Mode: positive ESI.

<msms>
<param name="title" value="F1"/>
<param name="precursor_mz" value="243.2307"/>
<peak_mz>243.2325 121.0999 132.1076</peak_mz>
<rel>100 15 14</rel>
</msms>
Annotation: C15H31O2+; most likely C15H30O2 as [M+H]+. No structure assigned. This scan alone may not settle the call. RT = 7.3 min.
Ranked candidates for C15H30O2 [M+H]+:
- Methyl tetradecanoate, CCCCCCCCCCCCCC(=O)OC, p=0.26
- 8-methylnonyl pentanoate, CCCCC(=O)OCCCCCCCC(C)C, p=0.10
- Isoamyl decanoate, CCCCCCCCCC(=O)OCCC(C)C, p=0.06
- decyl pentanoate, CCCCCCCCCCOC(=O)CCCC, p=0.04
- Pentyl decanoate, CCCCCCCCCC(=O)OCCCCC, p=0.03
- other, p=0.51

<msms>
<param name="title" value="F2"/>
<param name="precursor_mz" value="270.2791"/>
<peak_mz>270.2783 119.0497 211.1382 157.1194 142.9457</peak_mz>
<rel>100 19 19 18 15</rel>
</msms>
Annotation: Best ion formula, uncertain: C17H36NO+. This scan alone may not settle the call. RT = 7.4 min

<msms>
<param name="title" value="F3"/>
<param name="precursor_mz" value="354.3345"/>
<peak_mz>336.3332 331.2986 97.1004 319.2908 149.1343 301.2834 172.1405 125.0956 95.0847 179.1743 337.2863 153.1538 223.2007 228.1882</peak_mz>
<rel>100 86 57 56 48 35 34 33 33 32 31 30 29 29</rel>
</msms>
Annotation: The ion is C22H44NO2+. This scan alone may not settle the call. Much of the strong signal is not assigned to this ion. RT = 7.4 min

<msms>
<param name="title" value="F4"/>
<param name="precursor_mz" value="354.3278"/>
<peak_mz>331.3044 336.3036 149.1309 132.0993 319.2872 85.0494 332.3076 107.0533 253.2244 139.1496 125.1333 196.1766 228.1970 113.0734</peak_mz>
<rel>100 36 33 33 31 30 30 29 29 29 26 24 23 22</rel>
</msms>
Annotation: By mass alone: 139.1496 C10H19+, 125.1333 C9H17+. No confident formula. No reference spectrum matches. RT = 7.4 min

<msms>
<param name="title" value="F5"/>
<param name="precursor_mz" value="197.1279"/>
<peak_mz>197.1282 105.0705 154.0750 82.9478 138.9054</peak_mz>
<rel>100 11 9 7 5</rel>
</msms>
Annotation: Best ion formula, uncertain: C10H17N2O2+. RT = 7.4 min

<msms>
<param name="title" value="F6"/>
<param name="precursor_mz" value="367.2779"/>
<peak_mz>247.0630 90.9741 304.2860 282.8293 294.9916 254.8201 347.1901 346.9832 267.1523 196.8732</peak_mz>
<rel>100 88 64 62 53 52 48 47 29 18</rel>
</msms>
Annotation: Best ion formula, uncertain: C20H40NaO4+. Another ion of the same compound would help confirm this. RT = 7.6 min

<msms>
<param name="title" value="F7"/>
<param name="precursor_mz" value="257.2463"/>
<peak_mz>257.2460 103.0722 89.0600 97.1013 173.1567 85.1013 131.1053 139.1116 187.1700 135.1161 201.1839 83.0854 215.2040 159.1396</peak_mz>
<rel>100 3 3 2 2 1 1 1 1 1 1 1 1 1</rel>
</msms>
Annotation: Neutral losses: C4H8 to 201.1839. C16H33O2+; most likely C16H32O2 as [M+H]+. No structure assigned. RT = 7.7 min.
Ranked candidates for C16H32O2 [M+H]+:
- Methyl pentadecanoate, CCCCCCCCCCCCCCC(=O)OC, p=0.25
- Palmitic acid, CCCCCCCCCCCCCCCC(=O)O, p=0.07
- Ethyl myristate, CCCCCCCCCCCCCC(=O)OCC, p=0.03
- other, p=0.65

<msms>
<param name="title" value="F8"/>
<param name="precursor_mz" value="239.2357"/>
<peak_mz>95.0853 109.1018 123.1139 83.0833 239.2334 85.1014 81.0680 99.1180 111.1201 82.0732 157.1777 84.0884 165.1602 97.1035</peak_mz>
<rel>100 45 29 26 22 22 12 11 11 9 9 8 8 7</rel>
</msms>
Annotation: C16H31O+; most likely C16H30O as [M+H]+. No structure assigned. RT = 7.7 min

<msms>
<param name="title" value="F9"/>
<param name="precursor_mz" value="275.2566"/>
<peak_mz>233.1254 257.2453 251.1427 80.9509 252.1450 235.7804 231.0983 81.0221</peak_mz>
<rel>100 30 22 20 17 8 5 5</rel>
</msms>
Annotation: Neutral losses: H2O to 257.2453. Best ion formula, uncertain: C16H35O3+. Another ion of the same compound would help confirm this. Much of the strong signal is not assigned to this ion. RT = 7.7 min

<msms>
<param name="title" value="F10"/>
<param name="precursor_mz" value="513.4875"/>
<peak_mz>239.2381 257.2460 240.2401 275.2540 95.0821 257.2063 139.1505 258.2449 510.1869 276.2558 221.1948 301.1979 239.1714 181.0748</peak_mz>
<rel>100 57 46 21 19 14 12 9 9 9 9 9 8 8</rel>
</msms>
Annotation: The ion is C32H65O4+. This scan alone may not settle the call. RT = 7.7 min

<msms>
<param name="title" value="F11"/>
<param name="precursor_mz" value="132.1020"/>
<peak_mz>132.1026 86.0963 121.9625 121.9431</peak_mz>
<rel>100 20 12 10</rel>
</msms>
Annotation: Neutral losses: CH2O2 to 86.0963. C6H14NO2+; most likely C6H13NO2 as [M+H]+. No structure assigned. RT = 7.7 min

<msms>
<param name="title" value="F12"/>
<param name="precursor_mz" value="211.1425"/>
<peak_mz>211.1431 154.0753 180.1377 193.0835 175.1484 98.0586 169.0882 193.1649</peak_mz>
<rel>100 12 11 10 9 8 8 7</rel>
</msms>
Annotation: Best ion formula, uncertain: C11H19N2O2+. This scan alone may not settle the call. RT = 7.7 min

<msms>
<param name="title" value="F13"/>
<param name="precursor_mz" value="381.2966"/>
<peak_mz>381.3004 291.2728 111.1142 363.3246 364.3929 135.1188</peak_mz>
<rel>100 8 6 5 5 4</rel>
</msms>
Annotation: Best ion formula, uncertain: C21H42NaO4+. Another ion of the same compound would help confirm this. RT = 7.8 min

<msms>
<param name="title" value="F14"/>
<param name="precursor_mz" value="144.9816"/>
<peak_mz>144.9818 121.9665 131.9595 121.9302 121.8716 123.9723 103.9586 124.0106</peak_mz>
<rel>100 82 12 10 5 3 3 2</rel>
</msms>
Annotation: Likely inorganic or metal-containing ion. RT = 7.8 min

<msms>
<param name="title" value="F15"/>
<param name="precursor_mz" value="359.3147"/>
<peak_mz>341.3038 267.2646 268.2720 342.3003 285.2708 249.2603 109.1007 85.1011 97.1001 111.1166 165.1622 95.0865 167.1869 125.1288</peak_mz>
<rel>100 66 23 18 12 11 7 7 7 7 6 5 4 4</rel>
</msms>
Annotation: Neutral losses: H2O to 341.3038. The ion is C21H43O4+. This scan alone may not settle the call. Much of the strong signal is not assigned to this ion. RT = 7.8 min

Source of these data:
Organism or sample type: Staphylococcus epidermidis
MS platform: maXis
Study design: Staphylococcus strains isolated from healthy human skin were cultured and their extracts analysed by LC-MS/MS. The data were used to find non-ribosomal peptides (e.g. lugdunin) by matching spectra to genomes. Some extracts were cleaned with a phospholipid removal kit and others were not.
Extract: methanol
Medium: Tryptic Soy Broth
Setting: healthy human skin isolate
Material: bacterial culture supernatant extract
Dataset: Staphylococcus healthy skin isolates
